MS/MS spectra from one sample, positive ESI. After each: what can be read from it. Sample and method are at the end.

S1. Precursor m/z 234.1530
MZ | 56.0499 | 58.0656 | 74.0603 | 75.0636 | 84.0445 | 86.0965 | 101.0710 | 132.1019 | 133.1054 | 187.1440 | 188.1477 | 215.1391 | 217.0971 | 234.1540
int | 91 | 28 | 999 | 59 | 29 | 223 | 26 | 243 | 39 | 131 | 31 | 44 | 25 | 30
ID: Tentatively Ile-Thr, CCC(C)C(N)C(=O)NC(C(=O)O)C(C)O or a related isomer (C10H20N2O4, [M+H]+). What was isolated is the M+1 isotope of that ion. Estimated probability 0.50. It comes off at 36 s.

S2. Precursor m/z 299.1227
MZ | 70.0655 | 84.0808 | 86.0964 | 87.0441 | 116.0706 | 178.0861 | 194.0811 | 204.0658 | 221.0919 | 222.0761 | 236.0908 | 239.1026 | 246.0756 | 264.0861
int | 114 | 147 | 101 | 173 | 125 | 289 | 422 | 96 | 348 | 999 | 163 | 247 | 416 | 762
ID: Tentative composition C13H19N2O6+. Estimated probability 0.74. It comes off at 48 s.
Ranked candidates for C13H15NO6 [M+NH4]+: O=C(O)CCc1cc(O)c2n(c1=O)C(C(=O)O)CCC2: 0.16 | not listed: 0.84
Assigned peaks: 70.0655 C4H8N+ | 84.0808 C5H10N+ | 86.0964 C5H12N+ | 87.0441 C4H7O2+ | 116.0706 C5H10NO2+ | 178.0861 C10H12NO2+ | 194.0811 C10H12NO3+ | 204.0658 C11H10NO3+ (C2H9NO3 lost) | 221.0919 C11H13N2O3+ (C2H6O3 lost) | 222.0761 C11H12NO4+ (C2H7NO2 lost) | 236.0908 C12H14NO4+ (CH5NO2 lost) | 239.1026 C11H15N2O4+ (C2H4O2 lost) | 246.0756 C13H12NO4+ (2 H2O + NH3 lost) | 264.0861 C13H14NO5+ (H2O + NH3 lost)

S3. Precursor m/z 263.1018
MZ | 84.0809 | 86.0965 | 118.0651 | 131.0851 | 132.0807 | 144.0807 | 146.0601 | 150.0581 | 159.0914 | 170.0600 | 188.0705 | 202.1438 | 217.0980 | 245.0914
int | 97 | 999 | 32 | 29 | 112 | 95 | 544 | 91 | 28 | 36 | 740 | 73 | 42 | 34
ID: C13H15N2O4+; most likely C13H14N2O4 as [M+H]+. No structure assigned. Estimated probability 0.98. It comes off at 57 s.
Assigned peaks: 84.0809 C5H10N+ | 132.0807 C9H10N+ | 144.0807 C10H10N+ | 146.0601 C9H8NO+ | 188.0705 C11H10NO2+ (C2H5NO2 lost) | 217.0980 C12H13N2O2+ (CH2O2 lost)

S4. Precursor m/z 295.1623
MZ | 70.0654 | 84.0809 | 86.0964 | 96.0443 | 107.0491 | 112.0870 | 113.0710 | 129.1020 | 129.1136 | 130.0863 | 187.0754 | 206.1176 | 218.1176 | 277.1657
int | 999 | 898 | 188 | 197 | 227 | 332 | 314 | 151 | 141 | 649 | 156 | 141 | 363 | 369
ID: Low-mass fragments fit 130.0863 C6H12NO2+, 129.1136 C5H13N4+, 129.1020 C6H13N2O+, 113.0710 C5H9N2O+, 112.0870 C5H10N3+, 96.0443 C5H6NO+, 86.0964 C5H12N+, 84.0809 C5H10N+, 70.0654 C4H8N+. It comes off at 41 s.

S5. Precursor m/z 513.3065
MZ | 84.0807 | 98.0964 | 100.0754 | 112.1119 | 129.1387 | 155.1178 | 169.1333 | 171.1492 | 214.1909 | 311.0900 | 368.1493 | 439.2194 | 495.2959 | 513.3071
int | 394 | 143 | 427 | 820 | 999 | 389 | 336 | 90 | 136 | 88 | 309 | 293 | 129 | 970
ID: Precursor loses H2O to 495.2959. Low-mass fragments fit 171.1492 C9H19N2O+, 169.1333 C9H17N2O+, 155.1178 C8H15N2O+, 129.1387 C7H17N2+, 112.1119 C7H14N+, 100.0754 C5H10NO+, 98.0964 C6H12N+, 84.0807 C5H10N+. Ranked ion formulas (unconfirmed): C28H41N4O5+ (score 0.44, explains 82%). It comes off at 73 s.

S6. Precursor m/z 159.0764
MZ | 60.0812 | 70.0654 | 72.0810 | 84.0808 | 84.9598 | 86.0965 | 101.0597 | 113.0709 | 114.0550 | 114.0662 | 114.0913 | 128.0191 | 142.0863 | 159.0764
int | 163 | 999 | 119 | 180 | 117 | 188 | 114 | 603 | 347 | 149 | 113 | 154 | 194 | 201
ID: C6H11N2O3+; most likely C6H10N2O3 as [M+H]+. No structure assigned. Estimated probability 0.81. It comes off at 17 s.
Assigned peaks: 60.0812 C3H10N+ (C3HNO3 lost) | 70.0654 C4H8N+ (C2H3NO3 lost) | 72.0810 C4H10N+ (C2HNO3 lost) | 84.0808 C5H10N+ (CHNO3 lost) | 101.0597 C5H9O2+ (CH2N2O lost) | 113.0709 C5H9N2O+ (CH2O2 lost) | 114.0550 C5H8NO2+ (CH3NO lost) | 159.0764 C6H11N2O3+ (precursor)

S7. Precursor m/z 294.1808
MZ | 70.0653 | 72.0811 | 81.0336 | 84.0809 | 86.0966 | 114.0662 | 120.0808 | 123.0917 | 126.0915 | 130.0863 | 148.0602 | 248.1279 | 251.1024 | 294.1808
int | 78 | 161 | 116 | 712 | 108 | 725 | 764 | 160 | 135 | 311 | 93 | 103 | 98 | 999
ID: C15H24N3O3+; most likely C15H23N3O3 as [M+H]+. No structure assigned. Estimated probability 0.73. It comes off at 32 s.
Ranked candidates for C15H23N3O3 [M+H]+: phenylalanyllysine, NCCCCC(NC(=O)C(N)Cc1ccccc1)C(=O)O: 0.14 | Lysylphenylalanine, NCCCCC(N)C(=O)NC(Cc1ccccc1)C(=O)O: 0.04 | not listed: 0.82
Assigned peaks: 70.0653 C4H8N+ | 72.0811 C4H10N+ | 81.0336 C5H5O+ | 84.0809 C5H10N+ | 86.0966 C5H12N+ | 114.0662 C4H8N3O+ | 120.0808 C8H10N+ | 123.0917 C7H11N2+ | 126.0915 C7H12NO+ | 130.0863 C6H12NO2+ | 248.1279 C14H18NO3+ (CH6N2 lost) | 294.1808 C15H24N3O3+ (precursor)

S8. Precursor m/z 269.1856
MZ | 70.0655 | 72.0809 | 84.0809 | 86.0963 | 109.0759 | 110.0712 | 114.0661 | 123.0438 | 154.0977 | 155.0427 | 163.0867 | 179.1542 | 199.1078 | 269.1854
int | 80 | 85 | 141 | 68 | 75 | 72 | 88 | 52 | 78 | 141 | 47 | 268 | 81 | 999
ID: Low-mass fragments fit 123.0438 C7H7O2+, 109.0759 C6H9N2+, 86.0963 C5H12N+, 84.0809 C5H10N+, 72.0809 C4H10N+, 70.0655 C4H8N+. It comes off at 34 s.

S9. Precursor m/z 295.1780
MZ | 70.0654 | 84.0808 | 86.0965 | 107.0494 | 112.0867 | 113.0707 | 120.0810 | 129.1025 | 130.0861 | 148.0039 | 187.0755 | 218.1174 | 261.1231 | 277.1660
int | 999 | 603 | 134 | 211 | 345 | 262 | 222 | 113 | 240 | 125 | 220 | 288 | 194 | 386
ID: Low-mass fragments fit 130.0861 C6H12NO2+, 129.1025 C6H13N2O+, 120.0810 C8H10N+, 113.0707 C5H9N2O+, 112.0867 C5H10N3+, 107.0494 C7H7O+, 86.0965 C5H12N+, 84.0808 C5H10N+, 70.0654 C4H8N+. It comes off at 44 s.

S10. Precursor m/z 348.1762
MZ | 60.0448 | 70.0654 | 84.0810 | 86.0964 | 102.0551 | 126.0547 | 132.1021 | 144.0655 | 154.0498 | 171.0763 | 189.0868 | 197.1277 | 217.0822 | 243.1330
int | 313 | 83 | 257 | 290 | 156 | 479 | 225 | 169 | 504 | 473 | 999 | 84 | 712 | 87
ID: Tentatively Ser-Glu-Ile, CCC(C)C(NC(=O)C(CCC(=O)O)NC(=O)C(N)CO)C(=O)O or a related isomer (C14H25N3O7, [M+H]+). Estimated probability 0.52. It comes off at 47 s.
Ranked candidates for C14H25N3O7 [M+H]+: Ser-Glu-Leu, CC(C)CC(NC(=O)C(CCC(=O)O)NC(=O)C(N)CO)C(=O)O: 0.24 | Ser-Glu-Ile, CCC(C)C(NC(=O)C(CCC(=O)O)NC(=O)C(N)CO)C(=O)O: 0.07 | not listed: 0.69
Assigned peaks: 60.0448 C2H6NO+ | 70.0654 C4H8N+ | 84.0810 C5H10N+ | 86.0964 C5H12N+ | 102.0551 C4H8NO2+ | 126.0547 C6H8NO2+ | 132.1021 C6H14NO2+ | 144.0655 C6H10NO3+ | 154.0498 C7H8NO3+ | 171.0763 C7H11N2O3+ | 189.0868 C7H13N2O4+ | 197.1277 C10H17N2O2+ | 217.0822 C8H13N2O5+ | 243.1330 C11H19N2O4+

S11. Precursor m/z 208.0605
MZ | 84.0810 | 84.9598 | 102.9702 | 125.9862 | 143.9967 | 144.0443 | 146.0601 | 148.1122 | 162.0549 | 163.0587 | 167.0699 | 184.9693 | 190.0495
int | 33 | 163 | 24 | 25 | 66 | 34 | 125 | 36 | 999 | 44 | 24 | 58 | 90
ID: C10H10NO4+; most likely C10H9NO4 as [M+H]+. No structure assigned. Estimated probability 0.89. It comes off at 40 s.
Assigned peaks: 146.0601 C9H8NO+ (CH2O3 lost) | 162.0549 C9H8NO2+ (CH2O2 lost) | 190.0495 C10H8NO3+ (H2O lost)

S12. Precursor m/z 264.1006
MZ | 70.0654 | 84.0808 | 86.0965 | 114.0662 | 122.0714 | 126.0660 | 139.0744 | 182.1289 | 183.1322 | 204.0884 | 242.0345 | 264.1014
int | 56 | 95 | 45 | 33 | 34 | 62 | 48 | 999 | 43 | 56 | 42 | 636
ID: Low-mass fragments fit 126.0660 C5H8N3O+, 84.0808 C5H10N+, 70.0654 C4H8N+. Ranked ion formulas (unconfirmed): C9H18N3O4S+ (score 0.36, explains 76%). It comes off at 37 s.

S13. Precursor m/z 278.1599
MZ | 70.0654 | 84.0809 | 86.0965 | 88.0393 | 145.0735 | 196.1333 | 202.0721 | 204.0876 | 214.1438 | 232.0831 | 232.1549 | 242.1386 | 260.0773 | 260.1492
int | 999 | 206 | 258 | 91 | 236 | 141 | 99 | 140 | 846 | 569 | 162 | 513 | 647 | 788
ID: Tentative composition C12H24NO6+. This ion alone may not settle the call. Estimated probability 0.83. It comes off at 29 s.
Assigned peaks: 70.0654 C4H8N+ | 84.0809 C5H10N+ | 86.0965 C5H12N+ | 88.0393 C3H6NO2+ | 196.1333 C11H18NO2+ (CH6O4 lost) | 214.1438 C11H20NO3+ (CH2O2 + H2O lost) | 232.1549 C11H22NO4+ (CH2O2 lost) | 242.1386 C12H20NO4+ (2 H2O lost) | 260.1492 C12H22NO5+ (H2O lost)

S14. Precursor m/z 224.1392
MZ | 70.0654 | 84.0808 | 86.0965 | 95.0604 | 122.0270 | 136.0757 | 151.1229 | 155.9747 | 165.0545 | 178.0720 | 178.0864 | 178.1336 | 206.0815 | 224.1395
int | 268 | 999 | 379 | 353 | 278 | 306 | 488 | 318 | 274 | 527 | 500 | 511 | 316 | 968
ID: C11H18N3O2+; most likely C11H17N3O2 as [M+H]+. No structure assigned. Estimated probability 0.74. It comes off at 21 s.
Ranked candidates for C11H17N3O2 [M+H]+: CC(C)CC1NC(C(=O)O)Cc2[nH]cnc21: 0.35 | 2-(cyclopentylamino)-3-(1H-imidazol-5-yl)propanoic acid, O=C(O)C(Cc1cnc[nH]1)NC1CCCC1: 0.03 | CCCCC1NC(C(=O)O)Cc2[nH]cnc21 (in silico): 0.03 | not listed: 0.59
Assigned peaks: 70.0654 C4H8N+ | 84.0808 C5H10N+ | 86.0965 C5H12N+ | 95.0604 C5H7N2+ | 136.0757 C8H10NO+ (C3H8N2O lost) | 151.1229 C9H15N2+ (C2H3NO2 lost) | 178.0864 C10H12NO2+ (CH6N2 lost) | 178.1336 C10H16N3+ (CH2O2 lost) | 224.1395 C11H18N3O2+ (precursor)

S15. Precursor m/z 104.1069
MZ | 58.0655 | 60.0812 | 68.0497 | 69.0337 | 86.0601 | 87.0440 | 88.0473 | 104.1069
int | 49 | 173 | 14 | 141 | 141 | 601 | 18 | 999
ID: The ion is C5H14NO+. It comes off at 16 s.

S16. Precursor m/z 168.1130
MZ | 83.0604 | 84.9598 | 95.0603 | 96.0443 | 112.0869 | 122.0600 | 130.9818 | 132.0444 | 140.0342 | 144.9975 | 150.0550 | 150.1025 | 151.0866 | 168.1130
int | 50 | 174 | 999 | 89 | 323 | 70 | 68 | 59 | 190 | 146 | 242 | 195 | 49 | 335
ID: Tentatively N-[2-(1H-imidazol-5-yl)ethyl]propanamide, CCC(=O)NCCc1cnc[nH]1 or a related isomer (C8H13N3O, [M+H]+). This structure is predicted, not taken from a compound database. Estimated probability 0.64. It comes off at 22 s.
Ranked candidates for C8H13N3O [M+H]+: N-[2-(1H-imidazol-5-yl)ethyl]propanamide, CCC(=O)NCCc1cnc[nH]1 (in silico): 0.64 | not listed: 0.36
Assigned peaks: 83.0604 C4H7N2+ (C4H7NO lost) | 95.0603 C5H7N2+ (C3H7NO lost) | 96.0443 C5H6NO+ (C3H8N2 lost) | 112.0869 C5H10N3+ (C3H4O lost) | 122.0600 C7H8NO+ (CH6N2 lost) | 150.1025 C8H12N3+ (H2O lost) | 151.0866 C8H11N2O+ (NH3 lost) | 168.1130 C8H14N3O+ (precursor)

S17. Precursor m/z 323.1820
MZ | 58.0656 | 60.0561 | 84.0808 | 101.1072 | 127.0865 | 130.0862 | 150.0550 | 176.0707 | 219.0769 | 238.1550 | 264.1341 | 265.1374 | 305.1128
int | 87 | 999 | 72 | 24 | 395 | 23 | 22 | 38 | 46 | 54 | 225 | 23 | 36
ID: Tentative composition C14H23N6O3+. Estimated probability 0.58. It comes off at 24 s.
Assigned peaks: 58.0656 C3H8N+ | 84.0808 C5H10N+ | 127.0865 C6H11N2O+ | 219.0769 C11H11N2O3+ | 238.1550 C12H20N3O2+ (C2H3N3O lost) | 264.1341 C13H18N3O3+ (CH5N3 lost)

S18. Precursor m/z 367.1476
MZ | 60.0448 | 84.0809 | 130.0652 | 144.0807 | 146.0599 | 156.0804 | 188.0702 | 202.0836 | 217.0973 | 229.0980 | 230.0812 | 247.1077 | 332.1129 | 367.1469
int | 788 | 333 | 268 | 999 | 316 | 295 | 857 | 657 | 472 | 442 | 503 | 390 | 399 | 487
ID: C17H23N2O7+; most likely C17H22N2O7 as [M+H]+. No structure assigned. Estimated probability 0.74. It comes off at 49 s.
Assigned peaks: 60.0448 C2H6NO+ | 84.0809 C5H10N+ | 130.0652 C9H8N+ | 144.0807 C10H10N+ | 146.0599 C9H8NO+ | 156.0804 C11H10N+ | 188.0702 C11H10NO2+ | 217.0973 C12H13N2O2+ | 229.0980 C13H13N2O2+ | 230.0812 C13H12NO3+ | 247.1077 C13H15N2O3+ | 332.1129 C17H18NO6+ (H2O + NH3 lost) | 367.1469 C17H23N2O7+ (precursor)

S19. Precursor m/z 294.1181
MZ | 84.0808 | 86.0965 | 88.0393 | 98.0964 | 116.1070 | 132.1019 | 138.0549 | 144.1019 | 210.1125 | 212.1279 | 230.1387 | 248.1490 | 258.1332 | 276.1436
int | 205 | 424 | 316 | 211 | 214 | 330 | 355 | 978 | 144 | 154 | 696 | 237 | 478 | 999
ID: The ion is C11H20NO8+. Class: Organooxygen compounds. A better scan would help confirm this. Estimated probability 0.98. It comes off at 21 s.
Assigned peaks: 84.0808 C5H10N+ | 86.0965 C5H12N+ | 88.0393 C3H6NO2+ | 98.0964 C6H12N+ | 116.1070 C6H14NO+ | 132.1019 C6H14NO2+ | 138.0549 C7H8NO2+ | 144.1019 C7H14NO2+

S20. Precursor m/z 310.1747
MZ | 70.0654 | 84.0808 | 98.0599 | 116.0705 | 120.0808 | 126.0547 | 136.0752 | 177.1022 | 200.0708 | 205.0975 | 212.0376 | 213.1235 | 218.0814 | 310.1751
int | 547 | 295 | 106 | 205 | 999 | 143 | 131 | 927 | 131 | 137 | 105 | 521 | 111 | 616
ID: Tentatively Pro-Pro-Pro, O=C(O)C1CCCN1C(=O)C1CCCN1C(=O)C1CCCN1 or a related isomer (C15H23N3O4, [M+H]+). Estimated probability 0.59. It comes off at 35 s.
Ranked candidates for C15H23N3O4 [M+H]+: Pro-Pro-Pro, O=C(O)C1CCCN1C(=O)C1CCCN1C(=O)C1CCCN1: 0.59 | not listed: 0.41
Assigned peaks: 70.0654 C4H8N+ | 84.0808 C5H10N+ | 98.0599 C5H8NO+ | 116.0705 C5H10NO2+ | 120.0808 C8H10N+ | 126.0547 C6H8NO2+ | 136.0752 C8H10NO+ | 177.1022 C10H13N2O+ | 200.0708 C12H10NO2+ | 205.0975 C11H13N2O2+ | 213.1235 C10H17N2O3+ (C5H7NO lost) | 218.0814 C12H12NO3+ (C3H12N2O lost) | 310.1751 C15H24N3O4+ (precursor)

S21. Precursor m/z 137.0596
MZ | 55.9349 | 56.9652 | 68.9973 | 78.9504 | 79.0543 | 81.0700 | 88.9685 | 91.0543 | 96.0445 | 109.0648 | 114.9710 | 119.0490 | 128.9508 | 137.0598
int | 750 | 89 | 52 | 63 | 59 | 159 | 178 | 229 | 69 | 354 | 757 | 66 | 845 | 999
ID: The ion is C8H9O2+. It comes off at 68 s.

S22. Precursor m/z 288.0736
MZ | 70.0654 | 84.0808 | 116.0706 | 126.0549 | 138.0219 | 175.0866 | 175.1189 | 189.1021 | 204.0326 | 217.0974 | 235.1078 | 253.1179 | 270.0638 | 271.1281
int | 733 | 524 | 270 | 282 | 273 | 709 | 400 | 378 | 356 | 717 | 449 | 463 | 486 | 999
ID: Precursor loses H2O to 270.0638. Low-mass fragments fit 126.0549 C6H8NO2+, 116.0706 C5H10NO2+, 84.0808 C5H10N+, 70.0654 C4H8N+. It comes off at 20 s.

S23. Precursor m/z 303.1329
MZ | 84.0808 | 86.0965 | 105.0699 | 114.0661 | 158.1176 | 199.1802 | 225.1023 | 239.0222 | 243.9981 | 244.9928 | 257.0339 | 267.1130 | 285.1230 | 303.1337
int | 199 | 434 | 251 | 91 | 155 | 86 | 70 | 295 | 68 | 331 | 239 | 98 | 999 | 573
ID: Precursor loses H2O to 285.1230. Low-mass fragments fit 158.1176 C8H16NO2+, 114.0661 C4H8N3O+, 105.0699 C8H9+, 86.0965 C5H12N+, 84.0808 C5H10N+. It comes off at 70 s.

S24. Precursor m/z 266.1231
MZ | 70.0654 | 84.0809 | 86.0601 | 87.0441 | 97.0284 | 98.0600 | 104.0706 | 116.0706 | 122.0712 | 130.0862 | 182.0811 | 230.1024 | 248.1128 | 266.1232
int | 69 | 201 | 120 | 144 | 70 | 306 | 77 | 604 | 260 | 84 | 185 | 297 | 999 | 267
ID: Tentatively 1-[(3-carboxypropyl)amino]-1-deoxy-fructofuranose, O=C(O)CCCNCC1(O)OC(CO)C(O)C1O or a related isomer (C10H19NO7, [M+H]+). Estimated probability 0.51. It comes off at 17 s.
Ranked candidates for C10H19NO7 [M+H]+: 1-[(3-carboxypropyl)amino]-1-deoxy-fructofuranose, O=C(O)CCCNCC1(O)OC(CO)C(O)C1O: 0.37 | O=C(O)CCCNCC1(O)OCC(O)C(O)C1O: 0.03 | not listed: 0.60
Assigned peaks: 70.0654 C4H8N+ | 84.0809 C5H10N+ | 86.0601 C4H8NO+ | 87.0441 C4H7O2+ | 97.0284 C5H5O2+ | 98.0600 C5H8NO+ | 104.0706 C4H10NO2+ | 116.0706 C5H10NO2+ | 130.0862 C6H12NO2+ | 182.0811 C9H12NO3+ (CH8O4 lost) | 230.1024 C10H16NO5+ (2 H2O lost) | 248.1128 C10H18NO6+ (H2O lost) | 266.1232 C10H20NO7+ (precursor)

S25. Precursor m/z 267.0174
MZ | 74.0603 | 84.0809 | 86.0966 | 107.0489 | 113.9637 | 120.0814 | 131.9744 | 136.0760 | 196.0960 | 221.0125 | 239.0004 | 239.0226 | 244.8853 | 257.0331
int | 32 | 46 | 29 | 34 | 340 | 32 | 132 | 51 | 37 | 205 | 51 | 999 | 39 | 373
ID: Precursor loses CO to 239.0226, CH2O2 to 221.0125. It comes off at 68 s.

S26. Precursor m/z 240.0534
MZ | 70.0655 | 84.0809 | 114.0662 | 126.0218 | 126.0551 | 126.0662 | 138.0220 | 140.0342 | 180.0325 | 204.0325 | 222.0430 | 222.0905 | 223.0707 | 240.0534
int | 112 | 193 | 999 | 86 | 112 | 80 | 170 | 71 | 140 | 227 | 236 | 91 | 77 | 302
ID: The ion is C7H14NO6S+. This ion alone may not settle the call. Estimated probability 0.91. It comes off at 20 s.
Assigned peaks: 70.0655 C4H8N+ | 84.0809 C5H10N+ | 126.0218 C2H8NO3S+ | 126.0551 C6H8NO2+ | 138.0220 C3H8NO3S+ | 140.0342 C6H6NO3+ | 180.0325 C5H10NO4S+ (C2H4O2 lost) | 204.0325 C7H10NO4S+ (2 H2O lost) | 222.0430 C7H12NO5S+ (H2O lost) | 240.0534 C7H14NO6S+ (precursor)

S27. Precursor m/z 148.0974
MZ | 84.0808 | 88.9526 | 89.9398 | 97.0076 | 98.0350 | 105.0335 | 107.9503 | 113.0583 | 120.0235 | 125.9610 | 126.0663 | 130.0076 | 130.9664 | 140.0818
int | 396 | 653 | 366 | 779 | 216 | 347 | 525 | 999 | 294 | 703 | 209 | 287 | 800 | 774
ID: Tentative composition C6H14NO3+. Some main peaks are unassigned, so the spectrum may be mixed. It comes off at 59 s.

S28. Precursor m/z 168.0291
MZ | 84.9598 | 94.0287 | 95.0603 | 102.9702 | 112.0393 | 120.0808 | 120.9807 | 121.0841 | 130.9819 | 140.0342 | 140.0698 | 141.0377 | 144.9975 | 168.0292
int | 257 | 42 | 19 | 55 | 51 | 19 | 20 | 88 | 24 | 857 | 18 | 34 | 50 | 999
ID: [M+H]+ of C7H5NO4, probably 2,6-Pyridinedicarboxylic acid, O=C(O)c1cccc(C(=O)O)n1. Class: Pyridines and derivatives. Estimated probability 0.72. It comes off at 27 s.
Ranked candidates for C7H5NO4 [M+H]+: 2,6-Pyridinedicarboxylic acid, O=C(O)c1cccc(C(=O)O)n1: 0.72 | not listed: 0.28
Assigned peaks: 94.0287 C5H4NO+ (C2H2O3 lost) | 112.0393 C5H6NO2+ (C2O2 lost) | 140.0342 C6H6NO3+ (CO lost) | 168.0292 C7H6NO4+ (precursor)

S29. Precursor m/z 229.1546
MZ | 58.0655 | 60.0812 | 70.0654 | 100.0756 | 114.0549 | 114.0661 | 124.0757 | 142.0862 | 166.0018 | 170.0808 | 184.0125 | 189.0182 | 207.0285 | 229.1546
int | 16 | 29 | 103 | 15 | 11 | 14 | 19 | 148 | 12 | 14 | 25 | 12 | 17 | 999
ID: [M]+ of C11H21N2O3; best candidate, uncertain: Tmap, CC(C(=O)N1CCCC1C(=O)[O-])[N+](C)(C)C. Class: Carboxylic acids and derivatives. Estimated probability 0.68. It comes off at 18 s.
Ranked candidates for C11H20N2O3 [M]+: Tmap, CC(C(=O)N1CCCC1C(=O)[O-])[N+](C)(C)C: 0.68 | not listed: 0.32
Assigned peaks: 58.0655 C3H8N+ | 60.0812 C3H10N+ | 70.0654 C4H8N+ | 100.0756 C5H10NO+ | 114.0549 C5H8NO2+ | 124.0757 C7H10NO+ | 142.0862 C7H12NO2+ (C4H9NO lost) | 170.0808 C8H12NO3+ (C3H9N lost) | 229.1546 C11H21N2O3+ (precursor)

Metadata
Sample origin: Mus musculus
MS platform: Q Exactive
Preparation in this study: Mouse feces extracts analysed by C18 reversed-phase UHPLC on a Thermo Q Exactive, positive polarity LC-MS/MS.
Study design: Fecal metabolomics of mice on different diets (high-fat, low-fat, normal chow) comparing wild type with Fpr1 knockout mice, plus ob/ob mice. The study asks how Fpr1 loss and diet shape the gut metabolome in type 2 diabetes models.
Genotype: ob/ob leptin-deficient
Material: feces
Medium: normal chow diet
Dataset: SEED - Fpr1
Tags: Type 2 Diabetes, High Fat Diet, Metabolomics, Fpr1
